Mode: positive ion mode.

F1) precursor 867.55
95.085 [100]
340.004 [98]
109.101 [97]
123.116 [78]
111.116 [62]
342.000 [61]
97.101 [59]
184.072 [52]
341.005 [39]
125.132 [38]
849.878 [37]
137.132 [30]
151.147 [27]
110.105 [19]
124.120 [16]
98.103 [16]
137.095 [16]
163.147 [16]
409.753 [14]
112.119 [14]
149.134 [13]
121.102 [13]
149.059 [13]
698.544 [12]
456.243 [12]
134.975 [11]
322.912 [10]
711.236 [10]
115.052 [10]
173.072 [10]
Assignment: Fragments with one fitting formula: 163.147 C12H19+, 151.147 C11H19+, 137.132 C10H17+, 125.132 C9H17+, 123.116 C9H15+, 121.102 C9H13+, 111.116 C8H15+, 109.101 C8H13+, 97.101 C7H13+, 95.085 C7H11+. No formula scored well. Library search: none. It comes off at 70.5 min.

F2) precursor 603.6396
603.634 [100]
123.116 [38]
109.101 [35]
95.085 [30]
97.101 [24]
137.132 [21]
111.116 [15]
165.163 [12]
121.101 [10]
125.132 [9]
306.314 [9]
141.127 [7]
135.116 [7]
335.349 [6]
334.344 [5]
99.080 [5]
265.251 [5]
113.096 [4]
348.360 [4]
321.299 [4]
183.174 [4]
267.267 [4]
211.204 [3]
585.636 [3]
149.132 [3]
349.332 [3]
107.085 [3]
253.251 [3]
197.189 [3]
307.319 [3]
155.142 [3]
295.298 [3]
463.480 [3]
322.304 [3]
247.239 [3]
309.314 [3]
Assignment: Fragments with one fitting formula: 165.163 C12H21+, 149.132 C11H17+, 137.132 C10H17+, 135.116 C10H15+, 125.132 C9H17+, 123.116 C9H15+, 121.101 C9H13+, 111.116 C8H15+, 109.101 C8H13+, 107.085 C8H11+, 97.101 C7H13+, 95.085 C7H11+. No formula scored well. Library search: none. It comes off at 70.6 min.

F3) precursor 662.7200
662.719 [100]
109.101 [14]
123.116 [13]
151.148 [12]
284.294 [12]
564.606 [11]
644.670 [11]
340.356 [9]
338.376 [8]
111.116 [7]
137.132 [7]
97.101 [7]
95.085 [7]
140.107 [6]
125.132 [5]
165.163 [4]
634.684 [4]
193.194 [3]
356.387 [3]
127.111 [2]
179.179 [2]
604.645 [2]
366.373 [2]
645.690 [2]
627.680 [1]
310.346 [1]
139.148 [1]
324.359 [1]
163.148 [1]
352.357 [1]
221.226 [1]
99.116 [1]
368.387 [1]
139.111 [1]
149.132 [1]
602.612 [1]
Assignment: Fragments with one fitting formula: 165.163 C12H21+, 163.148 C12H19+, 151.148 C11H19+, 149.132 C11H17+, 140.107 C8H14NO+, 139.148 C10H19+, 137.132 C10H17+, 125.132 C9H17+, 123.116 C9H15+, 111.116 C8H15+, 109.101 C8H13+, 99.116 C7H15+, 97.101 C7H13+, 95.085 C7H11+. No formula scored well. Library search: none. It comes off at 70.7 min.

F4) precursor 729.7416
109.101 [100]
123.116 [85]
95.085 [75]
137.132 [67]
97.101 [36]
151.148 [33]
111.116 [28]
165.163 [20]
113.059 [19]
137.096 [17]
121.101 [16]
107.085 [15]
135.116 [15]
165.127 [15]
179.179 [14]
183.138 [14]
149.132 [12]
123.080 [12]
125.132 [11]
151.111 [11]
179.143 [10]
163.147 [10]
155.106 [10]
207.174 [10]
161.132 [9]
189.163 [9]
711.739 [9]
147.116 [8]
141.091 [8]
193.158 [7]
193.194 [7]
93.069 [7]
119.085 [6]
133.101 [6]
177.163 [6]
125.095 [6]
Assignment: Fragments with one fitting formula: 165.163 C12H21+, 165.127 C11H17O+, 163.147 C12H19+, 161.132 C12H17+, 155.106 C9H15O2+, 151.148 C11H19+, 151.111 C10H15O+, 149.132 C11H17+, 147.116 C11H15+, 141.091 C8H13O2+, 137.132 C10H17+, 137.096 C9H13O+, 135.116 C10H15+, 133.101 C10H13+, 125.132 C9H17+, 123.116 C9H15+, 123.080 C8H11O+, 121.101 C9H13+, 119.085 C9H11+, 111.116 C8H15+, 109.101 C8H13+, 107.085 C8H11+, 97.101 C7H13+, 95.085 C7H11+, 93.069 C7H9+. No formula scored well. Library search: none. It comes off at 70.8 min.

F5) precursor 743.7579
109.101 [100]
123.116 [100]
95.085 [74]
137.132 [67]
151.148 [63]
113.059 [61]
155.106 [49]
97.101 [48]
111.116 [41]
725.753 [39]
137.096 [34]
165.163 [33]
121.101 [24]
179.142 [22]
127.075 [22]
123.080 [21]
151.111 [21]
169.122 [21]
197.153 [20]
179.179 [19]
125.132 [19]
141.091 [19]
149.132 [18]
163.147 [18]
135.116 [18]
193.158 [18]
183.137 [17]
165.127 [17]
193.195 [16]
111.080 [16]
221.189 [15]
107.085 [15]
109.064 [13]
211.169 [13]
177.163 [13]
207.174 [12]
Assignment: Fragments with one fitting formula: 165.163 C12H21+, 165.127 C11H17O+, 163.147 C12H19+, 155.106 C9H15O2+, 151.148 C11H19+, 149.132 C11H17+, 141.091 C8H13O2+, 137.132 C10H17+, 137.096 C9H13O+, 135.116 C10H15+, 125.132 C9H17+, 123.116 C9H15+, 123.080 C8H11O+, 121.101 C9H13+, 111.116 C8H15+, 109.101 C8H13+, 107.085 C8H11+, 97.101 C7H13+, 95.085 C7H11+. No formula scored well. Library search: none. It comes off at 71.0 min.

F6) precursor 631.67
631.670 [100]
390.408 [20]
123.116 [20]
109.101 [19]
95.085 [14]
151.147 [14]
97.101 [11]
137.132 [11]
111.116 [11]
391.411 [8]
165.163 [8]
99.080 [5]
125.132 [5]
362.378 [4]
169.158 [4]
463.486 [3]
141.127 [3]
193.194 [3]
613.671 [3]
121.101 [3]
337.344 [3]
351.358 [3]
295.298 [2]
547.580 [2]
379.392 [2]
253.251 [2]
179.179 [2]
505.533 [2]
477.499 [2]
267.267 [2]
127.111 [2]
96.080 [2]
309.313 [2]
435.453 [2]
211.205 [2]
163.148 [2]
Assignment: Fragments with one fitting formula: 165.163 C12H21+, 163.148 C12H19+, 151.147 C11H19+, 137.132 C10H17+, 125.132 C9H17+, 123.116 C9H15+, 121.101 C9H13+, 111.116 C8H15+, 109.101 C8H13+, 97.101 C7H13+, 96.080 C6H10N+, 95.085 C7H11+. No formula scored well. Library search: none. It comes off at 71.1 min.

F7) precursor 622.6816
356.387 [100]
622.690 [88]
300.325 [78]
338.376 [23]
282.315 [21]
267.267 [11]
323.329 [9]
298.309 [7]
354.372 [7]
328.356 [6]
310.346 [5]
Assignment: No formula scored well. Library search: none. It comes off at 71.2 min.

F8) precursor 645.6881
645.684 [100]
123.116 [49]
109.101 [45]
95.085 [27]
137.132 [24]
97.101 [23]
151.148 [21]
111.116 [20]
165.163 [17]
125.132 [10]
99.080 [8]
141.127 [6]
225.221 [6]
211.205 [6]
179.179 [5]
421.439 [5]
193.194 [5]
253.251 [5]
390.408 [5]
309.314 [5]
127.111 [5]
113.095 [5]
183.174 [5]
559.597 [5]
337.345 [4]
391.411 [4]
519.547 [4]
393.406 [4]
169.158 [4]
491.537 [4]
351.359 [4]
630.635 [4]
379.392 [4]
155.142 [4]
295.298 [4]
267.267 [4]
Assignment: Fragments with one fitting formula: 165.163 C12H21+, 151.148 C11H19+, 137.132 C10H17+, 125.132 C9H17+, 123.116 C9H15+, 111.116 C8H15+, 109.101 C8H13+, 97.101 C7H13+, 95.085 C7H11+. No formula scored well. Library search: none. It comes off at 71.3 min.

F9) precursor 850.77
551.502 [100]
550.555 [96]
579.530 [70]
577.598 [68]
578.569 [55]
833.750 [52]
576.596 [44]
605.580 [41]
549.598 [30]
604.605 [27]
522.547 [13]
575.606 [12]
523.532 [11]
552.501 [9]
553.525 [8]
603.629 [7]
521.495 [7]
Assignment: Ion formula probably C53H102NO6+. What was isolated is the M+2 isotope of that ion. It comes off at 71.4 min.

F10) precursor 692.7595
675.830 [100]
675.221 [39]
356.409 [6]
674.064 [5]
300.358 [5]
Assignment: Likely inorganic or metal-containing ion. A better scan would help confirm this. It comes off at 71.9 min.

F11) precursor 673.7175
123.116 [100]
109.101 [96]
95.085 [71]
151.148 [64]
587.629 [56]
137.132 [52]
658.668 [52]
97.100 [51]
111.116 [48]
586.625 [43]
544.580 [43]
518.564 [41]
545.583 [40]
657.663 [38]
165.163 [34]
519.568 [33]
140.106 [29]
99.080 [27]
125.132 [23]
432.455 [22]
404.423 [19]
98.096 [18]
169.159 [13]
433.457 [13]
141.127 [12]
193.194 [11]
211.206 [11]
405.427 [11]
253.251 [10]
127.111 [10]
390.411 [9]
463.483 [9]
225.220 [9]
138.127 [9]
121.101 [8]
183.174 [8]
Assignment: Fragments with one fitting formula: 169.159 C11H21O+, 165.163 C12H21+, 151.148 C11H19+, 141.127 C9H17O+, 138.127 C9H16N+, 137.132 C10H17+, 127.111 C8H15O+, 125.132 C9H17+, 123.116 C9H15+, 121.101 C9H13+, 111.116 C8H15+, 109.101 C8H13+, 98.096 C6H12N+, 97.100 C7H13+, 95.085 C7H11+. No formula scored well. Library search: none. It comes off at 72.2 min.

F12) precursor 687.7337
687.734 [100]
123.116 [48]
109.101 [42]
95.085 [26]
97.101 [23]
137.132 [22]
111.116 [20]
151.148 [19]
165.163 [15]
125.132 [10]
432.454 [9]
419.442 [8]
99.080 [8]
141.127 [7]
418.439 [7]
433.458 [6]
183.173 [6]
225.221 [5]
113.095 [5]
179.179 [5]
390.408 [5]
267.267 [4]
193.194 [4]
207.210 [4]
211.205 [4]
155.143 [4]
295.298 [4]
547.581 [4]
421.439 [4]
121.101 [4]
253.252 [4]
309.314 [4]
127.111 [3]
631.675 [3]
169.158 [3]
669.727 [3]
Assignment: Fragments with one fitting formula: 165.163 C12H21+, 155.143 C10H19O+, 151.148 C11H19+, 137.132 C10H17+, 125.132 C9H17+, 123.116 C9H15+, 121.101 C9H13+, 111.116 C8H15+, 109.101 C8H13+, 97.101 C7H13+, 95.085 C7H11+. No formula scored well. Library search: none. It comes off at 72.5 min.

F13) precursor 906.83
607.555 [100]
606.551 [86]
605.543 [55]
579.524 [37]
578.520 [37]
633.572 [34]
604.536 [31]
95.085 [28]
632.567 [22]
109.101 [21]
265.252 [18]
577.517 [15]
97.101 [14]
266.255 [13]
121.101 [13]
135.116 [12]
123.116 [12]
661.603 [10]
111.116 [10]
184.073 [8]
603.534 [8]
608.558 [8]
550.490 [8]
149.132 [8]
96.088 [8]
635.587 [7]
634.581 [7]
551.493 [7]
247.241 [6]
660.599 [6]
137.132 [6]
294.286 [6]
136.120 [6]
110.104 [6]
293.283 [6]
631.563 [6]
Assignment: Fragments with one fitting formula: 149.132 C11H17+, 137.132 C10H17+, 135.116 C10H15+, 123.116 C9H15+, 121.101 C9H13+, 111.116 C8H15+, 109.101 C8H13+, 97.101 C7H13+, 95.085 C7H11+. No formula scored well. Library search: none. It comes off at 72.7 min.

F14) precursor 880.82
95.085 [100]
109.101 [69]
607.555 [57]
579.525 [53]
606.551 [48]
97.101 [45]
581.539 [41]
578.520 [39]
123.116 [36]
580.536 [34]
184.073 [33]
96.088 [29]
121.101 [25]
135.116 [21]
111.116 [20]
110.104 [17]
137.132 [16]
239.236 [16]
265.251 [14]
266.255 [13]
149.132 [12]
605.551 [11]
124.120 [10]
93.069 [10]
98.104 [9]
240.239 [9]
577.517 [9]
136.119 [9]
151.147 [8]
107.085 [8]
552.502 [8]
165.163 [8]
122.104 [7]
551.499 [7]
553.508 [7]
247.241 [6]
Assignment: Fragments with one fitting formula: 165.163 C12H21+, 151.147 C11H19+, 149.132 C11H17+, 137.132 C10H17+, 135.116 C10H15+, 123.116 C9H15+, 121.101 C9H13+, 111.116 C8H15+, 109.101 C8H13+, 107.085 C8H11+, 97.101 C7H13+, 95.085 C7H11+, 93.069 C7H9+. No formula scored well. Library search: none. It comes off at 72.7 min.

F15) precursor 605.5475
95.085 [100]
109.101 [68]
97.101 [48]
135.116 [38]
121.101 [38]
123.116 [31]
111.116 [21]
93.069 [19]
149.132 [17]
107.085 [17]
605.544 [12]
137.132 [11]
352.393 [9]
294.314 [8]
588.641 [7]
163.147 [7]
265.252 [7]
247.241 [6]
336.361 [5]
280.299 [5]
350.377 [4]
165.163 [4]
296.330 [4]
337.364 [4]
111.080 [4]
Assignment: Fragments with one fitting formula: 163.147 C12H19+, 149.132 C11H17+, 137.132 C10H17+, 135.116 C10H15+, 123.116 C9H15+, 121.101 C9H13+, 111.116 C8H15+, 109.101 C8H13+, 107.085 C8H11+, 97.101 C7H13+, 95.085 C7H11+, 93.069 C7H9+. No formula scored well. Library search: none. It comes off at 72.8 min.

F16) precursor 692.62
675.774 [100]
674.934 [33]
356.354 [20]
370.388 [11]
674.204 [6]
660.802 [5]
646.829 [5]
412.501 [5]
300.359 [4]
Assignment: Likely inorganic or metal-containing ion. It comes off at 72.9 min.

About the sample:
Species: Homo sapiens
Mass spectrometer: LTQ Orbitrap Velos
Study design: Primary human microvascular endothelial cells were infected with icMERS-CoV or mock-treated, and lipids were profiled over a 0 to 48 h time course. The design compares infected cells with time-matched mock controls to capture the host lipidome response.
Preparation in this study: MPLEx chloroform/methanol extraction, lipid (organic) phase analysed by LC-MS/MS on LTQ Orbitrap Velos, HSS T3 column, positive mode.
Run details: treatment: mock infection; extract: MPLEx chloroform phase (lipids); method: lipidomics, positive mode, HSS T3 column, LTQ Orbitrap Velos; time: 48 h; material: primary human microvascular endothelial cells
Project: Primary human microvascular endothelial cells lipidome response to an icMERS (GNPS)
